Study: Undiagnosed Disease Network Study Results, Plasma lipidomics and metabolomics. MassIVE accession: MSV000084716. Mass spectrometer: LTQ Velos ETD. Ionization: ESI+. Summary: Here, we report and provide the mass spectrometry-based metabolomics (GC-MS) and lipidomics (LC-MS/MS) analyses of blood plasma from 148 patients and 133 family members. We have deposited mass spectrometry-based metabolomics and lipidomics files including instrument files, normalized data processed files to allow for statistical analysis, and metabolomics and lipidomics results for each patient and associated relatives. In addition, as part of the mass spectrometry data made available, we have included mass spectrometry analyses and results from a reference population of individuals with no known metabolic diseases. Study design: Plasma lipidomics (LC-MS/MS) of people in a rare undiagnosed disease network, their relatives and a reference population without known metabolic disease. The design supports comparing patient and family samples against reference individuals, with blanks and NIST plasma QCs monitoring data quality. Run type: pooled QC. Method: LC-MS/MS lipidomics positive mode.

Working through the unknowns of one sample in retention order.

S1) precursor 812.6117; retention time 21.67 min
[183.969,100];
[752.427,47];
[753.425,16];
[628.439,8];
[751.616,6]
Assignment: Best ion formula, uncertain: C46H87NO8P+. This scan alone may not settle the call. Some main peaks are unassigned, so the spectrum may be mixed.

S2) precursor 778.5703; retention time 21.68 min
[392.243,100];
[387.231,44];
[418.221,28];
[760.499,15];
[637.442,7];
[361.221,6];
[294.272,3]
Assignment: Ion formula C45H81NO7P+; adduct and structure open. This scan alone may not settle the call.

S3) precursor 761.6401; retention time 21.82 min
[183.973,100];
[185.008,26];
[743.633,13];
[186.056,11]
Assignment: Best ion formula, uncertain: C43H88N2O6P+. What was isolated is the M+2 isotope of that ion.

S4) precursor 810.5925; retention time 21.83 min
[146.981,100] <C2H5NaO4P+>;
[627.531,76];
[605.549,52];
[184.073,37];
[751.523,21] <C41H77NaO8P+ (C3H9N lost)>;
[810.597,8] <precursor>;
[467.252,7] <C23H41NaO6P+>;
[628.537,3]
Assignment: Best ion formula, uncertain: C44H86NNaO8P+. This scan alone may not settle the call.

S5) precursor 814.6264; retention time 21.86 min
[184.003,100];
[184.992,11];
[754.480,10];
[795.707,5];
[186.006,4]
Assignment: Best ion formula, uncertain: C46H89NO8P+. This scan alone may not settle the call.

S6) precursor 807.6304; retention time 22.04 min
[624.568,100];
[748.560,40] <C42H80NNaO6P+ (C3H9N lost)>;
[146.982,11] <C2H5NaO4P+>;
[625.571,10];
[807.635,4] <precursor>;
[749.566,4]
Assignment: Tentatively the lipid SM 40:2;O2 (C45H89N2O6P, [M+Na]+).

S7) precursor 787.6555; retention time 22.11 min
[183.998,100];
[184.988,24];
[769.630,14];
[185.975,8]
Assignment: Best ion formula, uncertain: C45H90N2O6P+. What was isolated is the M+2 isotope of that ion.

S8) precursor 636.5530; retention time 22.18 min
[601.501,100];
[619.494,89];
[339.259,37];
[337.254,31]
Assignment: Best ion formula, uncertain: C39H74NO5+. This scan alone may not settle the call.

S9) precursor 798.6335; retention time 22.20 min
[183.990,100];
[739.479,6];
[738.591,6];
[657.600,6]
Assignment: Best ion formula, uncertain: C46H89NO7P+. This scan alone may not settle the call.

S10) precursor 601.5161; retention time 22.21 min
[601.518,100] <precursor>;
[95.085,20] <C7H11+>;
[109.101,14] <C8H13+>;
[545.491,13] <C36H65O3+ (C3H4O lost)>;
[263.236,13] <C18H31O+>;
[135.117,12] <C10H15+>;
[121.101,11] <C9H13+>;
[123.117,9] <C9H15+>;
[265.252,8] <C18H33O+>;
[527.481,8] <C36H63O2+ (C3H6O2 lost)>;
[149.132,7] <C11H17+>;
[97.101,7] <C7H13+>;
[137.132,5] <C10H17+>;
[107.085,5] <C8H11+>;
[163.148,5] <C12H19+>;
[93.069,4] <C7H9+>;
[247.242,4] <C18H31+>;
[245.226,4] <C18H29+>;
[151.148,4] <C11H19+>;
[133.101,3] <C10H13+>;
[175.148,3] <C13H19+>;
[111.116,3] <C8H15+>;
[161.132,3] <C12H17+>;
[147.117,3] <C11H15+>;
[509.472,2] <C36H61O+ (C3H8O3 lost)>;
[165.163,2] <C12H21+>;
[339.288,2] <C21H39O3+>;
[119.085,2] <C9H11+>
Assignment: Best ion formula, uncertain: C39H69O4+.

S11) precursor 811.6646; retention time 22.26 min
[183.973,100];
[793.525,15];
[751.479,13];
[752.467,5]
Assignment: Best ion formula, uncertain: C47H92N2O6P+. Another ion of the same compound would help confirm this.

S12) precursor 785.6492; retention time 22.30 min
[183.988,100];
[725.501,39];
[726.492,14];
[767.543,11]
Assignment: Best ion formula, uncertain: C45H90N2O6P+. This scan alone may not settle the call.

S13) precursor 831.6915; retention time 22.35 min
[183.992,100] <C7H5O4P+•>;
[813.637,6]
Assignment: C47H96N2O7P+; most likely C47H95N2O7P as [M+H]+. No structure assigned. This scan alone may not settle the call.

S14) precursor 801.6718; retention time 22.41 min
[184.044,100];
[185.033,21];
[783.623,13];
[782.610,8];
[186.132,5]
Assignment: Best ion formula, uncertain: C46H92N2O6P+. What was isolated is the M+2 isotope of that ion.

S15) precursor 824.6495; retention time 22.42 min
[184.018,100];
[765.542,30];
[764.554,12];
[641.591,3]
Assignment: Best ion formula, uncertain: C48H91NO7P+. Some main peaks are unassigned, so the spectrum may be mixed.
